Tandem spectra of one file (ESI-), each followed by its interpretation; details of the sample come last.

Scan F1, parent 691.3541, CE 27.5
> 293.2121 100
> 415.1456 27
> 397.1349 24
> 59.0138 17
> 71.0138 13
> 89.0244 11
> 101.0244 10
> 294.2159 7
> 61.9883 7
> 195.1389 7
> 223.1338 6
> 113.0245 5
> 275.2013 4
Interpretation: Tentative composition C33H55O15-.
Annotated peaks: 415.1456 = C15H27O13-; 397.1349 = C15H25O12-; 293.2121 = C18H29O3-; 275.2013 = C18H27O2-; 223.1338 = C13H19O3-; 195.1389 = C12H19O2-; 113.0245 = C5H5O3-; 101.0244 = C4H5O3-; 89.0244 = C3H5O3-; 71.0138 = C3H3O2-; 59.0138 = C2H3O2-

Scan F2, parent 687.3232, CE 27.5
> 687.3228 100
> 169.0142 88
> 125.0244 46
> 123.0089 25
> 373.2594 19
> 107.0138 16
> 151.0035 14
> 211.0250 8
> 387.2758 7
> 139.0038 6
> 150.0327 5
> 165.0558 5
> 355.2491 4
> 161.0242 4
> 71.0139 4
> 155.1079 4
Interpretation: Tentative composition C33H51O15-.
Annotated peaks: 687.3228 = C33H51O15- (precursor); 387.2758 = C21H39O6-; 373.2594 = C20H37O6-; 355.2491 = C20H35O5-; 211.0250 = C9H7O6-; 169.0142 = C7H5O5-; 165.0558 = C9H9O3-; 161.0242 = C9H5O3-; 155.1079 = C9H15O2-; 125.0244 = C6H5O3-; 71.0139 = C3H3O2-

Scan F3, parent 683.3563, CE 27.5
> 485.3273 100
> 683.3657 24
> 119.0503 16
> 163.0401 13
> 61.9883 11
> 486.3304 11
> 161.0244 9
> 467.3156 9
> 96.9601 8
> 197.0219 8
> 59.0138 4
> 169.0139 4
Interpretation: Formula candidates: C38H55N2O5S2- 0.28. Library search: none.

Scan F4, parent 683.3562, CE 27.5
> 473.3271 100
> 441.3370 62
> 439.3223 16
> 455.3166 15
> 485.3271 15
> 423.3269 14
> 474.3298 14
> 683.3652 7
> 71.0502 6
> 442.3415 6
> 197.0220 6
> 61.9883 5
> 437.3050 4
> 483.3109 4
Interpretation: Fragments with one fitting formula: 71.0502 C4H7O-. Formula candidates: C37H51N2O10- 0.09. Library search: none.

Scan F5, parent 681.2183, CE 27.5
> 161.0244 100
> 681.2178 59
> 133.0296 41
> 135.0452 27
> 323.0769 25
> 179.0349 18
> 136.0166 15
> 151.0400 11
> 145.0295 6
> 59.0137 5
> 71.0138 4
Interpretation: [M-H]- of C35H38O14; a weak lead is COc1cc(C2OCC3C(c4ccc(OC5OC(COC(=O)C=Cc6ccc(O)c(O)c6)C(O)C(O)C5O)c(OC)c4)OCC23)ccc1O or something close to it. Class: Lignan glycosides.
Candidates for C35H38O14 [M-H]-, with the chance of each: COc1cc(C2OCC3C(c4ccc(OC5OC(COC(=O)C=Cc6ccc(O)c(O)c6)C(O)C(O)C5O)c(OC)c4)OCC23)ccc1O 0.11; something else 0.89
Annotated peaks: 681.2178 = C35H37O14- (precursor); 323.0769 = C15H15O8-; 179.0349 = C9H7O4-; 161.0244 = C9H5O3-; 151.0400 = C8H7O3-; 145.0295 = C9H5O2-; 136.0166 = C7H4O3-•; 135.0452 = C8H7O2-; 133.0296 = C8H5O2-; 71.0138 = C3H3O2-; 59.0137 = C2H3O2-

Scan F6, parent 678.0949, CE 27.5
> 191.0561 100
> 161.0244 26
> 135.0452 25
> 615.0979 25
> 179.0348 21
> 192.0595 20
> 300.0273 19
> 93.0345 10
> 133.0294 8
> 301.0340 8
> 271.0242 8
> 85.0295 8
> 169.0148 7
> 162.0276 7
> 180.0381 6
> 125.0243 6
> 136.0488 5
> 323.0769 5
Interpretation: Fragments with one fitting formula: 125.0243 C6H5O3-, 93.0345 C6H5O-, 85.0295 C4H5O2-. No confident formula. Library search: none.

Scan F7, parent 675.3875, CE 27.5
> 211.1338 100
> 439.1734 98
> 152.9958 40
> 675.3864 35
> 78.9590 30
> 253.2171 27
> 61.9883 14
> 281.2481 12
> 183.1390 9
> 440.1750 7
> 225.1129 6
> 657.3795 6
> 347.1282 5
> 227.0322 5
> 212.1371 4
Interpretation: Tentative composition C34H60O11P-.
Annotated peaks: 675.3864 = C34H60O11P- (precursor); 657.3795 = C34H58O10P- (loss of H2O); 439.1734 = C18H32O10P-; 347.1282 = C15H24O7P-; 281.2481 = C18H33O2-; 253.2171 = C16H29O2-; 227.0322 = C6H12O7P-; 225.1129 = C12H17O4-; 211.1338 = C12H19O3-; 183.1390 = C11H19O2-; 152.9958 = C3H6O5P-; 78.9590 = O3P-

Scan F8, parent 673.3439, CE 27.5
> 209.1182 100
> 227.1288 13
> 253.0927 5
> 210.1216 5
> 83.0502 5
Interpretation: Tentative composition C33H53O14-.
Annotated peaks: 253.0927 = C9H17O8-; 227.1288 = C12H19O4-; 209.1182 = C12H17O3-; 83.0502 = C5H7O-

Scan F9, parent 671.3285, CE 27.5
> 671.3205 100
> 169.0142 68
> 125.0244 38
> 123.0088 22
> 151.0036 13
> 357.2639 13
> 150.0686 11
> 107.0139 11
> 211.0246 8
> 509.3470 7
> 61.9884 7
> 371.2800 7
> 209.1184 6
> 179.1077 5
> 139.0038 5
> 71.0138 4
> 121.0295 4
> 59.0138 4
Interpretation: Fragments with one fitting formula: 125.0244 C6H5O3-, 71.0138 C3H3O2-, 59.0138 C2H3O2-. No confident formula. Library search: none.

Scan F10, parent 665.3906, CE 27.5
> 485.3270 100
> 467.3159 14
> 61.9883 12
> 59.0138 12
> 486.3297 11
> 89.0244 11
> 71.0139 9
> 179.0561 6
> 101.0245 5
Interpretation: Tentative composition C36H57O11-.
Annotated peaks: 485.3270 = C30H45O5-; 467.3159 = C30H43O4-; 179.0561 = C6H11O6-; 101.0245 = C4H5O3-; 89.0244 = C3H5O3-; 71.0139 = C3H3O2-; 59.0138 = C2H3O2-

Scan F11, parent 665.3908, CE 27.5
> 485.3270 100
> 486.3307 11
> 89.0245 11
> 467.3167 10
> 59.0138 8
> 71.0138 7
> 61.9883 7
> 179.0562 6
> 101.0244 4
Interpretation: C36H57O11-; most likely C36H58O11 as [M-H]-. No structure assigned.
Annotated peaks: 485.3270 = C30H45O5-; 467.3167 = C30H43O4-; 179.0562 = C6H11O6-; 101.0244 = C4H5O3-; 89.0245 = C3H5O3-; 71.0138 = C3H3O2-; 59.0138 = C2H3O2-

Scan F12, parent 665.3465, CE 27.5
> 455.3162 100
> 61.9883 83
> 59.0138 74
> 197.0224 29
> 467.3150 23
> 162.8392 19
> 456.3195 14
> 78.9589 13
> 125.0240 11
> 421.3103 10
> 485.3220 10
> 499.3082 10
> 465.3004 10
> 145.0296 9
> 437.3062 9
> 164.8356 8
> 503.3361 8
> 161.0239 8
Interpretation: Fragments with one fitting formula: 59.0138 C2H3O2-. No confident formula. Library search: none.

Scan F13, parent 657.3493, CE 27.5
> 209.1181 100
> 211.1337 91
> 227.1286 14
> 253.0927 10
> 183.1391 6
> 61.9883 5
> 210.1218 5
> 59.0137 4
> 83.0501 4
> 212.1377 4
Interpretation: C33H53O13-; most likely C33H54O13 as [M-H]-. No structure assigned.
Annotated peaks: 253.0927 = C9H17O8-; 227.1286 = C12H19O4-; 211.1337 = C12H19O3-; 209.1181 = C12H17O3-; 183.1391 = C11H19O2-; 83.0501 = C5H7O-; 59.0137 = C2H3O2-

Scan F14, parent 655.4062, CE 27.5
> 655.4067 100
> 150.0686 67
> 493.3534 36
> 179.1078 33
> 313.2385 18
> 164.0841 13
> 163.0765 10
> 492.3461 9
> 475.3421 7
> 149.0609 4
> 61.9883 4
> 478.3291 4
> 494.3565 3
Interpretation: Precursor loses C6H10O5 to 493.3534, C6H12O6 to 475.3421. No confident formula. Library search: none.

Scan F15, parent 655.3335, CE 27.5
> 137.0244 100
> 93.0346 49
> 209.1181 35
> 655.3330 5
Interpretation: Tentative composition C33H51O13-.
Annotated peaks: 655.3330 = C33H51O13- (precursor); 209.1181 = C12H17O3-; 137.0244 = C7H5O3-; 93.0346 = C6H5O-

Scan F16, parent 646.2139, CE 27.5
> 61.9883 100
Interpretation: Tentative composition C32H32N5O10-.

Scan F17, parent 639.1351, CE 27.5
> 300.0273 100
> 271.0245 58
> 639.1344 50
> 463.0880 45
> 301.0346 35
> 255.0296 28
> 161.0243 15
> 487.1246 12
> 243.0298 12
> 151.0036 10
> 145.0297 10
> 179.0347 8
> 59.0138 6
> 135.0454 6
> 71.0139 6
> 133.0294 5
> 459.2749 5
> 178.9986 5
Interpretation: [M-H]- of C31H28O15; a weak lead is Quercetin-3-O-(6"-feruloyl)-.beta.-galactopyranoside, COc1cc(C=CC(=O)OCC2OC(Oc3c(-c4ccc(O)c(O)c4)oc4cc(O)cc(O)c4c3=O)C(O)C(O)C2O)ccc1O or something close to it. Class: Flavonoids.
Candidates for C31H28O15 [M-H]-, with the chance of each: Quercetin-3-O-(6"-feruloyl)-.beta.-galactopyranoside, COc1cc(C=CC(=O)OCC2OC(Oc3c(-c4ccc(O)c(O)c4)oc4cc(O)cc(O)c4c3=O)C(O)C(O)C2O)ccc1O 0.38; COc1ccc(C=CC(=O)OCC2OC(Oc3c(-c4ccc(O)c(O)c4)oc4cc(O)cc(O)c4c3=O)C(O)C(O)C2O)cc1O (in silico) 0.03; something else 0.59
Annotated peaks: 639.1344 = C31H27O15- (precursor); 487.1246 = C24H23O11-; 463.0880 = C21H19O12-; 300.0273 = C15H8O7-•; 243.0298 = C13H7O5-; 179.0347 = C9H7O4-; 161.0243 = C9H5O3-; 145.0297 = C9H5O2-; 135.0454 = C8H7O2-; 133.0294 = C8H5O2-; 71.0139 = C3H3O2-; 59.0138 = C2H3O2-

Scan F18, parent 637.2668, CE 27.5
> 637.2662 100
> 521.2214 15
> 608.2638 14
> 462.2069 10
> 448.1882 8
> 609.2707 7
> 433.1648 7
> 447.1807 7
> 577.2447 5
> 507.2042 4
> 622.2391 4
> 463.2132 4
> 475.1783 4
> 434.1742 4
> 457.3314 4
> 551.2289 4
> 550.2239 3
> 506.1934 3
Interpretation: Tentative composition C36H37N4O7-.
Annotated peaks: 637.2662 = C36H37N4O7- (precursor); 608.2638 = C35H36N4O6-•; 577.2447 = C34H33N4O5- (loss of C2H4O2); 550.2239 = C34H32NO6- (loss of C2H5N3O); 521.2214 = C31H29N4O4-; 507.2042 = C30H27N4O4-; 506.1934 = C27H28N3O7-; 448.1882 = C25H26N3O5-; 433.1648 = C24H23N3O5-•

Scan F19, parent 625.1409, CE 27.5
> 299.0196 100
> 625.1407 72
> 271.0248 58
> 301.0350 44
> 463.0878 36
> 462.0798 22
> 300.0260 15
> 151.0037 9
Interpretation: [M-H]- of C27H30O17; a weak lead is q-Gal-glu, O=c1c(OC2OC(CO)C(O)C(O)C2O)c(-c2ccc(O)c(O)c2)oc2cc(OC3OC(CO)C(O)C(O)C3O)cc(O)c12 or something close to it. Class: Flavonoids.
Candidates for C27H30O17 [M-H]-, with the chance of each: q-Gal-glu, O=c1c(OC2OC(CO)C(O)C(O)C2O)c(-c2ccc(O)c(O)c2)oc2cc(OC3OC(CO)C(O)C(O)C3O)cc(O)c12 0.65; COC1OC(Oc2cc(O)c3c(=O)c(OC4OC(CO)C(O)C(O)C4O)c(-c4ccc(O)c(O)c4)oc3c2)C(O)C(O)C1O 0.04; something else 0.31
Annotated peaks: 625.1407 = C27H29O17- (precursor); 463.0878 = C21H19O12-; 462.0798 = C21H18O12-•; 301.0350 = C15H9O7-

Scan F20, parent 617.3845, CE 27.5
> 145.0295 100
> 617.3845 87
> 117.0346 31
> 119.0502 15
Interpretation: [M-H]- of C39H54O6; a weak lead is 3-O-E-p-coumaroyl alphitolic acid, C=C(C)C1CCC2(C(=O)O)CCC3(C)C(CCC4C5(C)CC(O)C(OC(=O)C=Cc6ccc(O)cc6)C(C)(C)C5CCC43C)C12 or something close to it. Class: Prenol lipids.
Candidates for C39H54O6 [M-H]-, with the chance of each: 3-O-cis-Coumaroylmaslinic acid, CC1(C)CCC2(C(=O)O)CCC3(C)C(=CCC4C5(C)CC(O)C(OC(=O)C=Cc6ccc(O)cc6)C(C)(C)C5CCC43C)C2C1 0.10; CC1CCC2(C(=O)O)CCC3(C)C(=CCC4C5(C)CC(O)C(OC(=O)C=Cc6ccc(O)cc6)C(C)(C)C5CCC43C)C2C1C 0.05; 3-O-E-p-coumaroyl alphitolic acid, C=C(C)C1CCC2(C(=O)O)CCC3(C)C(CCC4C5(C)CC(O)C(OC(=O)C=Cc6ccc(O)cc6)C(C)(C)C5CCC43C)C12 0.05; CC1CC(C(=O)O)C2CCC3(C)C(=CCC4C5(C)CC(O)C(OC(=O)C=Cc6ccc(O)cc6)C(C)(C)C5CCC43C)C2C1C 0.04; something else 0.76
Annotated peaks: 617.3845 = C39H53O6- (precursor); 145.0295 = C9H5O2-; 119.0502 = C8H7O-; 117.0346 = C8H5O-

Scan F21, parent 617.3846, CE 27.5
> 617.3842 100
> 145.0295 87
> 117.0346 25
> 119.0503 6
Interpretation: [M-H]- of C39H54O6; a weak lead is 3-O-E-p-coumaroyl alphitolic acid, C=C(C)C1CCC2(C(=O)O)CCC3(C)C(CCC4C5(C)CC(O)C(OC(=O)C=Cc6ccc(O)cc6)C(C)(C)C5CCC43C)C12 or something close to it. Class: Prenol lipids.
Candidates for C39H54O6 [M-H]-, with the chance of each: 3-O-cis-Coumaroylmaslinic acid, CC1(C)CCC2(C(=O)O)CCC3(C)C(=CCC4C5(C)CC(O)C(OC(=O)C=Cc6ccc(O)cc6)C(C)(C)C5CCC43C)C2C1 0.10; CC1CCC2(C(=O)O)CCC3(C)C(=CCC4C5(C)CC(O)C(OC(=O)C=Cc6ccc(O)cc6)C(C)(C)C5CCC43C)C2C1C 0.05; 3-O-E-p-coumaroyl alphitolic acid, C=C(C)C1CCC2(C(=O)O)CCC3(C)C(CCC4C5(C)CC(O)C(OC(=O)C=Cc6ccc(O)cc6)C(C)(C)C5CCC43C)C12 0.05; CC1CC(C(=O)O)C2CCC3(C)C(=CCC4C5(C)CC(O)C(OC(=O)C=Cc6ccc(O)cc6)C(C)(C)C5CCC43C)C2C1C 0.04; something else 0.76
Annotated peaks: 617.3842 = C39H53O6- (precursor); 145.0295 = C9H5O2-; 119.0503 = C8H7O-; 117.0346 = C8H5O-

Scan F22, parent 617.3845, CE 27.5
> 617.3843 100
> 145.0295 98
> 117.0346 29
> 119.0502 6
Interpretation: [M-H]- of C39H54O6; a weak lead is 3-O-E-p-coumaroyl alphitolic acid, C=C(C)C1CCC2(C(=O)O)CCC3(C)C(CCC4C5(C)CC(O)C(OC(=O)C=Cc6ccc(O)cc6)C(C)(C)C5CCC43C)C12 or something close to it. Class: Prenol lipids.
Candidates for C39H54O6 [M-H]-, with the chance of each: 3-O-cis-Coumaroylmaslinic acid, CC1(C)CCC2(C(=O)O)CCC3(C)C(=CCC4C5(C)CC(O)C(OC(=O)C=Cc6ccc(O)cc6)C(C)(C)C5CCC43C)C2C1 0.10; CC1CCC2(C(=O)O)CCC3(C)C(=CCC4C5(C)CC(O)C(OC(=O)C=Cc6ccc(O)cc6)C(C)(C)C5CCC43C)C2C1C 0.05; 3-O-E-p-coumaroyl alphitolic acid, C=C(C)C1CCC2(C(=O)O)CCC3(C)C(CCC4C5(C)CC(O)C(OC(=O)C=Cc6ccc(O)cc6)C(C)(C)C5CCC43C)C12 0.05; CC1CC(C(=O)O)C2CCC3(C)C(=CCC4C5(C)CC(O)C(OC(=O)C=Cc6ccc(O)cc6)C(C)(C)C5CCC43C)C2C1C 0.04; something else 0.76
Annotated peaks: 617.3843 = C39H53O6- (precursor); 145.0295 = C9H5O2-; 119.0502 = C8H7O-; 117.0346 = C8H5O-

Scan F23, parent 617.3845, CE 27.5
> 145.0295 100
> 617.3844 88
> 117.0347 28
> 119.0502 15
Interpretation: [M-H]- of C39H54O6; a weak lead is 3-O-E-p-coumaroyl alphitolic acid, C=C(C)C1CCC2(C(=O)O)CCC3(C)C(CCC4C5(C)CC(O)C(OC(=O)C=Cc6ccc(O)cc6)C(C)(C)C5CCC43C)C12 or something close to it. Class: Prenol lipids.
Candidates for C39H54O6 [M-H]-, with the chance of each: 3-O-cis-Coumaroylmaslinic acid, CC1(C)CCC2(C(=O)O)CCC3(C)C(=CCC4C5(C)CC(O)C(OC(=O)C=Cc6ccc(O)cc6)C(C)(C)C5CCC43C)C2C1 0.10; CC1CCC2(C(=O)O)CCC3(C)C(=CCC4C5(C)CC(O)C(OC(=O)C=Cc6ccc(O)cc6)C(C)(C)C5CCC43C)C2C1C 0.05; 3-O-E-p-coumaroyl alphitolic acid, C=C(C)C1CCC2(C(=O)O)CCC3(C)C(CCC4C5(C)CC(O)C(OC(=O)C=Cc6ccc(O)cc6)C(C)(C)C5CCC43C)C12 0.05; CC1CC(C(=O)O)C2CCC3(C)C(=CCC4C5(C)CC(O)C(OC(=O)C=Cc6ccc(O)cc6)C(C)(C)C5CCC43C)C2C1C 0.04; something else 0.76
Annotated peaks: 617.3844 = C39H53O6- (precursor); 145.0295 = C9H5O2-; 119.0502 = C8H7O-; 117.0347 = C8H5O-

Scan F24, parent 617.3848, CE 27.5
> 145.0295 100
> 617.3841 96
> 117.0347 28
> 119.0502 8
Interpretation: [M-H]- of C39H54O6; a weak lead is 3-O-E-p-coumaroyl alphitolic acid, C=C(C)C1CCC2(C(=O)O)CCC3(C)C(CCC4C5(C)CC(O)C(OC(=O)C=Cc6ccc(O)cc6)C(C)(C)C5CCC43C)C12 or something close to it. Class: Prenol lipids.
Candidates for C39H54O6 [M-H]-, with the chance of each: 3-O-cis-Coumaroylmaslinic acid, CC1(C)CCC2(C(=O)O)CCC3(C)C(=CCC4C5(C)CC(O)C(OC(=O)C=Cc6ccc(O)cc6)C(C)(C)C5CCC43C)C2C1 0.10; CC1CCC2(C(=O)O)CCC3(C)C(=CCC4C5(C)CC(O)C(OC(=O)C=Cc6ccc(O)cc6)C(C)(C)C5CCC43C)C2C1C 0.05; 3-O-E-p-coumaroyl alphitolic acid, C=C(C)C1CCC2(C(=O)O)CCC3(C)C(CCC4C5(C)CC(O)C(OC(=O)C=Cc6ccc(O)cc6)C(C)(C)C5CCC43C)C12 0.05; CC1CC(C(=O)O)C2CCC3(C)C(=CCC4C5(C)CC(O)C(OC(=O)C=Cc6ccc(O)cc6)C(C)(C)C5CCC43C)C2C1C 0.04; something else 0.76
Annotated peaks: 617.3841 = C39H53O6- (precursor); 145.0295 = C9H5O2-; 119.0502 = C8H7O-; 117.0347 = C8H5O-

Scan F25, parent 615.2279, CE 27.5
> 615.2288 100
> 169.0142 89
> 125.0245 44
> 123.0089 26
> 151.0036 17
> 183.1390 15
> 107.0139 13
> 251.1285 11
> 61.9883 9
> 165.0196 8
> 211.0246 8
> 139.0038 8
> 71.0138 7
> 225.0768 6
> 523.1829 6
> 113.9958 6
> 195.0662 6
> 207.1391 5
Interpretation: Fragments with one fitting formula: 125.0245 C6H5O3-, 71.0138 C3H3O2-. No confident formula. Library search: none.

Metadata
Species named by the depositors: Rosa multiflora
Acquired on: Q Exactive
Study: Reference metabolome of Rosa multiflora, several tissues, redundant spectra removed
